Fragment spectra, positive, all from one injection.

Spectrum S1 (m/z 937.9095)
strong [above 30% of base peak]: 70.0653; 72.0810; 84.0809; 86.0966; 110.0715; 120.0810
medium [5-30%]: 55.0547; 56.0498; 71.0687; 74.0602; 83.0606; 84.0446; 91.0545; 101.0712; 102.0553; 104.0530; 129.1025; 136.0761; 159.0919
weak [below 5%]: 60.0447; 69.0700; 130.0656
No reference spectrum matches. No confident formula. By mass alone: 159.0919 C10H11N2+, 120.0810 C8H10N+, 102.0553 C4H8NO2+, 101.0712 C4H9N2O+, 91.0545 C7H7+, 86.0966 C5H12N+, 84.0809 C5H10N+, 84.0446 C4H6NO+, 83.0606 C4H7N2+, 74.0602 C3H8NO+, 72.0810 C4H10N+, 70.0653 C4H8N+, 56.0498 C3H6N+, 55.0547 C4H7+. Possible markers: 120.0810 (phenylalanine immonium), 86.0966 (leucine or isoleucine immonium), 84.0809 (lysine or pipecolate immonium). Eluted at 307 s.

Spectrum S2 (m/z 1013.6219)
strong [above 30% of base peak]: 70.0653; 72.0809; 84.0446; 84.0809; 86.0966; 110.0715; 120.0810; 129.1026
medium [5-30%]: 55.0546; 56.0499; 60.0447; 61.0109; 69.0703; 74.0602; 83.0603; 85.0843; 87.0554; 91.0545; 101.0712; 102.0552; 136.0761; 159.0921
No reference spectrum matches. No confident formula. By mass alone: 159.0921 C10H11N2+, 120.0810 C8H10N+, 102.0552 C4H8NO2+, 101.0712 C4H9N2O+, 91.0545 C7H7+, 87.0554 C3H7N2O+, 86.0966 C5H12N+, 84.0809 C5H10N+, 84.0446 C4H6NO+, 83.0603 C4H7N2+, 74.0602 C3H8NO+, 72.0809 C4H10N+, 70.0653 C4H8N+, 69.0703 C5H9+, 60.0447 C2H6NO+, 56.0499 C3H6N+, 55.0546 C4H7+. Possible markers: 120.0810 (phenylalanine immonium), 86.0966 (leucine or isoleucine immonium), 84.0809 (lysine or pipecolate immonium). Eluted at 307 s.

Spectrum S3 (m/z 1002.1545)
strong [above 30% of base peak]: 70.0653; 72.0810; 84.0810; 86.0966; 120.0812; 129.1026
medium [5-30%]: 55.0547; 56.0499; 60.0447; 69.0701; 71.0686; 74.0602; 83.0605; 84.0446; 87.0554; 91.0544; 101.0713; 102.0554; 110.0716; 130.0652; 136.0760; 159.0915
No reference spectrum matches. No confident formula. By mass alone: 159.0915 C10H11N2+, 130.0652 C9H8N+, 120.0812 C8H10N+, 102.0554 C4H8NO2+, 101.0713 C4H9N2O+, 91.0544 C7H7+, 87.0554 C3H7N2O+, 86.0966 C5H12N+, 84.0810 C5H10N+, 84.0446 C4H6NO+, 83.0605 C4H7N2+, 74.0602 C3H8NO+, 72.0810 C4H10N+, 70.0653 C4H8N+, 69.0701 C5H9+, 60.0447 C2H6NO+, 56.0499 C3H6N+, 55.0547 C4H7+. Possible markers: 120.0812 (phenylalanine immonium), 86.0966 (leucine or isoleucine immonium), 84.0810 (lysine or pipecolate immonium). Eluted at 307 s.

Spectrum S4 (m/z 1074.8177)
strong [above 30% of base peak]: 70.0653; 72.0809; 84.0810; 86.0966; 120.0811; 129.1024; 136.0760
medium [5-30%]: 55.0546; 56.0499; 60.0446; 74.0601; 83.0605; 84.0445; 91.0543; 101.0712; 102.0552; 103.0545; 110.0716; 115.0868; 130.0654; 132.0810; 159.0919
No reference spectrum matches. No confident formula. By mass alone: 159.0919 C10H11N2+, 132.0810 C9H10N+, 130.0654 C9H8N+, 120.0811 C8H10N+, 115.0868 C5H11N2O+, 103.0545 C8H7+, 102.0552 C4H8NO2+, 101.0712 C4H9N2O+, 91.0543 C7H7+, 86.0966 C5H12N+, 84.0810 C5H10N+, 84.0445 C4H6NO+, 83.0605 C4H7N2+, 74.0601 C3H8NO+, 72.0809 C4H10N+, 70.0653 C4H8N+, 60.0446 C2H6NO+, 56.0499 C3H6N+, 55.0546 C4H7+. Possible markers: 120.0811 (phenylalanine immonium), 86.0966 (leucine or isoleucine immonium), 84.0810 (lysine or pipecolate immonium). Eluted at 308 s.

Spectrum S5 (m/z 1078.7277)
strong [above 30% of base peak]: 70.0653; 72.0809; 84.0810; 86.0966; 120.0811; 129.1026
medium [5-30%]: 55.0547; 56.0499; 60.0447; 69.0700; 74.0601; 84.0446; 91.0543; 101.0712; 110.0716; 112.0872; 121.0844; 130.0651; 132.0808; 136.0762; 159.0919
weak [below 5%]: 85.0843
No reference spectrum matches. No confident formula. By mass alone: 159.0919 C10H11N2+, 136.0762 C8H10NO+, 132.0808 C9H10N+, 130.0651 C9H8N+, 120.0811 C8H10N+, 101.0712 C4H9N2O+, 91.0543 C7H7+, 86.0966 C5H12N+, 84.0810 C5H10N+, 84.0446 C4H6NO+, 74.0601 C3H8NO+, 72.0809 C4H10N+, 70.0653 C4H8N+, 69.0700 C5H9+, 60.0447 C2H6NO+, 56.0499 C3H6N+, 55.0547 C4H7+. Possible markers: 136.0762 (tyrosine immonium), 120.0811 (phenylalanine immonium), 86.0966 (leucine or isoleucine immonium). Eluted at 308 s.

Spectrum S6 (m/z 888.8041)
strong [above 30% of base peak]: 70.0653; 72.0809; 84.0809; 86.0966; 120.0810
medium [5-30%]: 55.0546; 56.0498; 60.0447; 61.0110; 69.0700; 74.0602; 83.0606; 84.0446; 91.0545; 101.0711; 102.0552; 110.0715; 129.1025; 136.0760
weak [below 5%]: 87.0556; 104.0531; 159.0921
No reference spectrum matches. No confident formula. By mass alone: 120.0810 C8H10N+, 102.0552 C4H8NO2+, 101.0711 C4H9N2O+, 91.0545 C7H7+, 86.0966 C5H12N+, 84.0809 C5H10N+, 84.0446 C4H6NO+, 83.0606 C4H7N2+, 74.0602 C3H8NO+, 72.0809 C4H10N+, 70.0653 C4H8N+, 69.0700 C5H9+, 60.0447 C2H6NO+, 56.0498 C3H6N+, 55.0546 C4H7+. Possible markers: 120.0810 (phenylalanine immonium), 86.0966 (leucine or isoleucine immonium), 84.0809 (lysine or pipecolate immonium). Eluted at 308 s.

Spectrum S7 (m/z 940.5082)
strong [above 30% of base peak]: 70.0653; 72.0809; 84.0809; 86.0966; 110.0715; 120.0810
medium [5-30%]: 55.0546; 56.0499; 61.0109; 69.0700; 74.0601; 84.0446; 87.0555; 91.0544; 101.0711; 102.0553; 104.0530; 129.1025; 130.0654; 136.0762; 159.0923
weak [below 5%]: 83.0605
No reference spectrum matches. No confident formula. By mass alone: 136.0762 C8H10NO+, 130.0654 C9H8N+, 120.0810 C8H10N+, 102.0553 C4H8NO2+, 101.0711 C4H9N2O+, 91.0544 C7H7+, 87.0555 C3H7N2O+, 86.0966 C5H12N+, 84.0809 C5H10N+, 84.0446 C4H6NO+, 74.0601 C3H8NO+, 72.0809 C4H10N+, 70.0653 C4H8N+, 69.0700 C5H9+, 56.0499 C3H6N+, 55.0546 C4H7+. Possible markers: 136.0762 (tyrosine immonium), 120.0810 (phenylalanine immonium), 86.0966 (leucine or isoleucine immonium). Eluted at 308 s.

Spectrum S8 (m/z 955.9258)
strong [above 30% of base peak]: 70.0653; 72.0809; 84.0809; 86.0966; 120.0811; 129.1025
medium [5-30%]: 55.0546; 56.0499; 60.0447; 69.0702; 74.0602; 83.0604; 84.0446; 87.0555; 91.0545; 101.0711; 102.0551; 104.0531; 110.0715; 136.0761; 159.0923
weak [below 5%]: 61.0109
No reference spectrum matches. No confident formula. By mass alone: 120.0811 C8H10N+, 102.0551 C4H8NO2+, 101.0711 C4H9N2O+, 91.0545 C7H7+, 87.0555 C3H7N2O+, 86.0966 C5H12N+, 84.0809 C5H10N+, 84.0446 C4H6NO+, 83.0604 C4H7N2+, 74.0602 C3H8NO+, 72.0809 C4H10N+, 70.0653 C4H8N+, 69.0702 C5H9+, 60.0447 C2H6NO+, 56.0499 C3H6N+, 55.0546 C4H7+. Possible markers: 120.0811 (phenylalanine immonium), 86.0966 (leucine or isoleucine immonium), 84.0809 (lysine or pipecolate immonium). Eluted at 308 s.

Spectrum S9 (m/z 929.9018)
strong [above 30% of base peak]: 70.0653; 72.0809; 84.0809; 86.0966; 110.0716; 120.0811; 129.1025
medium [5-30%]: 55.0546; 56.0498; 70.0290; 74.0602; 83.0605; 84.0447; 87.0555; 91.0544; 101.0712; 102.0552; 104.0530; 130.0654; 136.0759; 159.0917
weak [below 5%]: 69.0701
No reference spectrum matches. No confident formula. By mass alone: 159.0917 C10H11N2+, 130.0654 C9H8N+, 120.0811 C8H10N+, 102.0552 C4H8NO2+, 101.0712 C4H9N2O+, 91.0544 C7H7+, 87.0555 C3H7N2O+, 86.0966 C5H12N+, 84.0809 C5H10N+, 84.0447 C4H6NO+, 83.0605 C4H7N2+, 74.0602 C3H8NO+, 72.0809 C4H10N+, 70.0653 C4H8N+, 70.0290 C3H4NO+, 56.0498 C3H6N+, 55.0546 C4H7+. Possible markers: 120.0811 (phenylalanine immonium), 86.0966 (leucine or isoleucine immonium), 84.0809 (lysine or pipecolate immonium). Eluted at 308 s.

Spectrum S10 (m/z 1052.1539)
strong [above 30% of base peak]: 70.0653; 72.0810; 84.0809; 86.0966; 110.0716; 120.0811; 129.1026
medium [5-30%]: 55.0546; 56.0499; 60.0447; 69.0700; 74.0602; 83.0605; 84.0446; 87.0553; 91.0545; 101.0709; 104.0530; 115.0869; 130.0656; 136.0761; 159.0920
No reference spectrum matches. No confident formula. By mass alone: 159.0920 C10H11N2+, 130.0656 C9H8N+, 120.0811 C8H10N+, 115.0869 C5H11N2O+, 101.0709 C4H9N2O+, 91.0545 C7H7+, 87.0553 C3H7N2O+, 86.0966 C5H12N+, 84.0809 C5H10N+, 84.0446 C4H6NO+, 83.0605 C4H7N2+, 74.0602 C3H8NO+, 72.0810 C4H10N+, 70.0653 C4H8N+, 69.0700 C5H9+, 60.0447 C2H6NO+, 56.0499 C3H6N+, 55.0546 C4H7+. Possible markers: 120.0811 (phenylalanine immonium), 86.0966 (leucine or isoleucine immonium), 84.0809 (lysine or pipecolate immonium). Eluted at 309 s.

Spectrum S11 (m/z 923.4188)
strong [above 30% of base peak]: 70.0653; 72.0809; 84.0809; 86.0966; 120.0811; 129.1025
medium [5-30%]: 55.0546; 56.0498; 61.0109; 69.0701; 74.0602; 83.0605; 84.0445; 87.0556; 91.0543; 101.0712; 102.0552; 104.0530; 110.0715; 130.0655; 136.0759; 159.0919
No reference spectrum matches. No confident formula. By mass alone: 159.0919 C10H11N2+, 130.0655 C9H8N+, 120.0811 C8H10N+, 102.0552 C4H8NO2+, 101.0712 C4H9N2O+, 91.0543 C7H7+, 87.0556 C3H7N2O+, 86.0966 C5H12N+, 84.0809 C5H10N+, 84.0445 C4H6NO+, 83.0605 C4H7N2+, 74.0602 C3H8NO+, 72.0809 C4H10N+, 70.0653 C4H8N+, 69.0701 C5H9+, 56.0498 C3H6N+, 55.0546 C4H7+. Possible markers: 120.0811 (phenylalanine immonium), 84.0809 (lysine or pipecolate immonium), 84.0445 (glutamate or glutamine fragment). Eluted at 309 s.

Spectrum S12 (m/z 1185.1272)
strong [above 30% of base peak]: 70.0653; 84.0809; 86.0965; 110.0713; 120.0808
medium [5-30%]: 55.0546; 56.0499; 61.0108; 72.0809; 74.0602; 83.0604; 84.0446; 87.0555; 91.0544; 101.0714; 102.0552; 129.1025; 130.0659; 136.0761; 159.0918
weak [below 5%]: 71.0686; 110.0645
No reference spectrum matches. No confident formula. By mass alone: 159.0918 C10H11N2+, 130.0659 C9H8N+, 120.0808 C8H10N+, 102.0552 C4H8NO2+, 101.0714 C4H9N2O+, 91.0544 C7H7+, 87.0555 C3H7N2O+, 86.0965 C5H12N+, 84.0809 C5H10N+, 84.0446 C4H6NO+, 83.0604 C4H7N2+, 74.0602 C3H8NO+, 72.0809 C4H10N+, 70.0653 C4H8N+, 56.0499 C3H6N+, 55.0546 C4H7+. Possible markers: 120.0808 (phenylalanine immonium), 86.0965 (leucine or isoleucine immonium), 84.0809 (lysine or pipecolate immonium). Eluted at 309 s.

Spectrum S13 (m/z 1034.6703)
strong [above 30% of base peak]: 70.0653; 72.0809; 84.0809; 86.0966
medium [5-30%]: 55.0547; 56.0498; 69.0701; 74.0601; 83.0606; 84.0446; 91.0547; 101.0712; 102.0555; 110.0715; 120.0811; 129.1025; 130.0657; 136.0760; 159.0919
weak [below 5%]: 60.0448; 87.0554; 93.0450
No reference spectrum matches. No confident formula. By mass alone: 159.0919 C10H11N2+, 130.0657 C9H8N+, 120.0811 C8H10N+, 102.0555 C4H8NO2+, 101.0712 C4H9N2O+, 91.0547 C7H7+, 86.0966 C5H12N+, 84.0809 C5H10N+, 84.0446 C4H6NO+, 83.0606 C4H7N2+, 74.0601 C3H8NO+, 72.0809 C4H10N+, 70.0653 C4H8N+, 69.0701 C5H9+, 56.0498 C3H6N+, 55.0547 C4H7+. Possible markers: 120.0811 (phenylalanine immonium), 86.0966 (leucine or isoleucine immonium), 84.0809 (lysine or pipecolate immonium). Eluted at 309 s.

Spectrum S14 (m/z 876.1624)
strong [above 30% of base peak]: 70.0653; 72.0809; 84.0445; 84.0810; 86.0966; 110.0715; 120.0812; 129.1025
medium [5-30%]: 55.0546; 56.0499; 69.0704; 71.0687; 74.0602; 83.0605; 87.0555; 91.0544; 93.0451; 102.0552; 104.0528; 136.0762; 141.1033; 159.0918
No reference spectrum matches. No confident formula. By mass alone: 159.0918 C10H11N2+, 141.1033 C7H13N2O+, 136.0762 C8H10NO+, 120.0812 C8H10N+, 102.0552 C4H8NO2+, 93.0451 C5H5N2+, 91.0544 C7H7+, 87.0555 C3H7N2O+, 86.0966 C5H12N+, 84.0810 C5H10N+, 84.0445 C4H6NO+, 83.0605 C4H7N2+, 74.0602 C3H8NO+, 72.0809 C4H10N+, 70.0653 C4H8N+, 69.0704 C5H9+, 56.0499 C3H6N+, 55.0546 C4H7+. Possible markers: 136.0762 (tyrosine immonium), 120.0812 (phenylalanine immonium), 86.0966 (leucine or isoleucine immonium). Eluted at 309 s.

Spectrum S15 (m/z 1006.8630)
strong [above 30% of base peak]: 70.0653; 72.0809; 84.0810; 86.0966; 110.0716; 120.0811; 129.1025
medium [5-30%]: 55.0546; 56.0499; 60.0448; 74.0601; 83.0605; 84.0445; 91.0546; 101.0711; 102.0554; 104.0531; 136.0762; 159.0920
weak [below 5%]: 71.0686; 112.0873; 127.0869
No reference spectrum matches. No confident formula. By mass alone: 159.0920 C10H11N2+, 136.0762 C8H10NO+, 120.0811 C8H10N+, 102.0554 C4H8NO2+, 101.0711 C4H9N2O+, 91.0546 C7H7+, 86.0966 C5H12N+, 84.0810 C5H10N+, 84.0445 C4H6NO+, 83.0605 C4H7N2+, 74.0601 C3H8NO+, 72.0809 C4H10N+, 70.0653 C4H8N+, 60.0448 C2H6NO+, 56.0499 C3H6N+, 55.0546 C4H7+. Possible markers: 136.0762 (tyrosine immonium), 120.0811 (phenylalanine immonium), 86.0966 (leucine or isoleucine immonium). Eluted at 310 s.

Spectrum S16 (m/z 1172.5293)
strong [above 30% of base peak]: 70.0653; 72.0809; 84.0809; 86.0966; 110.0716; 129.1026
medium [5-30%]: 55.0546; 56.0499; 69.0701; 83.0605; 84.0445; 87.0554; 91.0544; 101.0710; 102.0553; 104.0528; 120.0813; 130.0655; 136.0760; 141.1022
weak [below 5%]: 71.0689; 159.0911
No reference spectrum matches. No confident formula. By mass alone: 130.0655 C9H8N+, 120.0813 C8H10N+, 102.0553 C4H8NO2+, 101.0710 C4H9N2O+, 91.0544 C7H7+, 87.0554 C3H7N2O+, 86.0966 C5H12N+, 84.0809 C5H10N+, 84.0445 C4H6NO+, 83.0605 C4H7N2+, 72.0809 C4H10N+, 70.0653 C4H8N+, 69.0701 C5H9+, 56.0499 C3H6N+, 55.0546 C4H7+. Possible markers: 120.0813 (phenylalanine immonium), 86.0966 (leucine or isoleucine immonium), 84.0809 (lysine or pipecolate immonium). Eluted at 310 s.

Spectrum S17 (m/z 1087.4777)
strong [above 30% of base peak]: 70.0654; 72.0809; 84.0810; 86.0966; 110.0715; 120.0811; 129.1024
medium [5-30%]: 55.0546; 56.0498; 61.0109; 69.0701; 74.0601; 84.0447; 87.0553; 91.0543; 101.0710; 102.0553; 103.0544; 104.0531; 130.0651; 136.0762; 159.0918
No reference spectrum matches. No confident formula. By mass alone: 159.0918 C10H11N2+, 136.0762 C8H10NO+, 130.0651 C9H8N+, 120.0811 C8H10N+, 103.0544 C8H7+, 102.0553 C4H8NO2+, 101.0710 C4H9N2O+, 91.0543 C7H7+, 87.0553 C3H7N2O+, 86.0966 C5H12N+, 84.0810 C5H10N+, 84.0447 C4H6NO+, 74.0601 C3H8NO+, 72.0809 C4H10N+, 70.0654 C4H8N+, 69.0701 C5H9+, 56.0498 C3H6N+, 55.0546 C4H7+. Possible markers: 136.0762 (tyrosine immonium), 120.0811 (phenylalanine immonium), 86.0966 (leucine or isoleucine immonium). Eluted at 310 s.

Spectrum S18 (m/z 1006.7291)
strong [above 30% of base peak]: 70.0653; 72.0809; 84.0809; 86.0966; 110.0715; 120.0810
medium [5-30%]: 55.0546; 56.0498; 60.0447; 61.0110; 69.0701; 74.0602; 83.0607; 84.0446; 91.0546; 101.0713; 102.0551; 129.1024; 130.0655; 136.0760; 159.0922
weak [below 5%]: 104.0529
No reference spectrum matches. No confident formula. By mass alone: 159.0922 C10H11N2+, 130.0655 C9H8N+, 120.0810 C8H10N+, 102.0551 C4H8NO2+, 101.0713 C4H9N2O+, 91.0546 C7H7+, 86.0966 C5H12N+, 84.0809 C5H10N+, 84.0446 C4H6NO+, 83.0607 C4H7N2+, 74.0602 C3H8NO+, 72.0809 C4H10N+, 70.0653 C4H8N+, 69.0701 C5H9+, 60.0447 C2H6NO+, 56.0498 C3H6N+, 55.0546 C4H7+. Possible markers: 120.0810 (phenylalanine immonium), 86.0966 (leucine or isoleucine immonium), 84.0809 (lysine or pipecolate immonium). Eluted at 310 s.

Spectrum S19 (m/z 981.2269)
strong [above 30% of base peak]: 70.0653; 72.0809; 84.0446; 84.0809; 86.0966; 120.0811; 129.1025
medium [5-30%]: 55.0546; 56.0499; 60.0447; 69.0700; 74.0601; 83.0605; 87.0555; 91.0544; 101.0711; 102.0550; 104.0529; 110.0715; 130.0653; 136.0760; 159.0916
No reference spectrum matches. No confident formula. By mass alone: 159.0916 C10H11N2+, 130.0653 C9H8N+, 120.0811 C8H10N+, 102.0550 C4H8NO2+, 101.0711 C4H9N2O+, 91.0544 C7H7+, 87.0555 C3H7N2O+, 86.0966 C5H12N+, 84.0809 C5H10N+, 84.0446 C4H6NO+, 83.0605 C4H7N2+, 74.0601 C3H8NO+, 72.0809 C4H10N+, 70.0653 C4H8N+, 69.0700 C5H9+, 60.0447 C2H6NO+, 56.0499 C3H6N+, 55.0546 C4H7+. Possible markers: 120.0811 (phenylalanine immonium), 86.0966 (leucine or isoleucine immonium), 84.0809 (lysine or pipecolate immonium). Eluted at 311 s.

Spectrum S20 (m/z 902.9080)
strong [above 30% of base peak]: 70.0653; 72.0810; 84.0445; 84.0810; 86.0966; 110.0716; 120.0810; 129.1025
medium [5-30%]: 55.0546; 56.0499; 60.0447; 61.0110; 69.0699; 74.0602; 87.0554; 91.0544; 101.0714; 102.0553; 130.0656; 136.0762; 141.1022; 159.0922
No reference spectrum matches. No confident formula. By mass alone: 159.0922 C10H11N2+, 136.0762 C8H10NO+, 130.0656 C9H8N+, 120.0810 C8H10N+, 102.0553 C4H8NO2+, 101.0714 C4H9N2O+, 91.0544 C7H7+, 87.0554 C3H7N2O+, 86.0966 C5H12N+, 84.0810 C5H10N+, 84.0445 C4H6NO+, 74.0602 C3H8NO+, 72.0810 C4H10N+, 70.0653 C4H8N+, 69.0699 C5H9+, 60.0447 C2H6NO+, 56.0499 C3H6N+, 55.0546 C4H7+. Possible markers: 136.0762 (tyrosine immonium), 120.0810 (phenylalanine immonium), 86.0966 (leucine or isoleucine immonium). Eluted at 311 s.

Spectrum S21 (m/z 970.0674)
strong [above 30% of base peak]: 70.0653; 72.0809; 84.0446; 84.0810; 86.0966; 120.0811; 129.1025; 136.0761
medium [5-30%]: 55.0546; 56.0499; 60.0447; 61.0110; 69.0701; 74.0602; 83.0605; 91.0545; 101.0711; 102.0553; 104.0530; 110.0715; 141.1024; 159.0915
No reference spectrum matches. No confident formula. By mass alone: 159.0915 C10H11N2+, 120.0811 C8H10N+, 102.0553 C4H8NO2+, 101.0711 C4H9N2O+, 91.0545 C7H7+, 86.0966 C5H12N+, 84.0810 C5H10N+, 84.0446 C4H6NO+, 83.0605 C4H7N2+, 74.0602 C3H8NO+, 72.0809 C4H10N+, 70.0653 C4H8N+, 69.0701 C5H9+, 60.0447 C2H6NO+, 56.0499 C3H6N+, 55.0546 C4H7+. Possible markers: 120.0811 (phenylalanine immonium), 86.0966 (leucine or isoleucine immonium), 84.0810 (lysine or pipecolate immonium). Eluted at 311 s.

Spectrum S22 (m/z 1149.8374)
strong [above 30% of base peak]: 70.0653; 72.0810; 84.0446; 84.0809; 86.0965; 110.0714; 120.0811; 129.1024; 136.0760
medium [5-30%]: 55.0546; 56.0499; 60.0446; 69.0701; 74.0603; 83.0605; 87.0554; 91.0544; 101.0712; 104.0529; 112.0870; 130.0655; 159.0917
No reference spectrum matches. No confident formula. By mass alone: 159.0917 C10H11N2+, 130.0655 C9H8N+, 120.0811 C8H10N+, 101.0712 C4H9N2O+, 91.0544 C7H7+, 87.0554 C3H7N2O+, 86.0965 C5H12N+, 84.0809 C5H10N+, 84.0446 C4H6NO+, 83.0605 C4H7N2+, 74.0603 C3H8NO+, 72.0810 C4H10N+, 70.0653 C4H8N+, 69.0701 C5H9+, 60.0446 C2H6NO+, 56.0499 C3H6N+, 55.0546 C4H7+. Possible markers: 120.0811 (phenylalanine immonium), 86.0965 (leucine or isoleucine immonium), 84.0809 (lysine or pipecolate immonium). Eluted at 311 s.

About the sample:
Source: Mus musculus
Instrument: Q Exactive
Method: Q Exactive
Material: feces
Strain: C57BL/6J
Project: Hyperglycemic Gut Antibiotic Resilience
Repository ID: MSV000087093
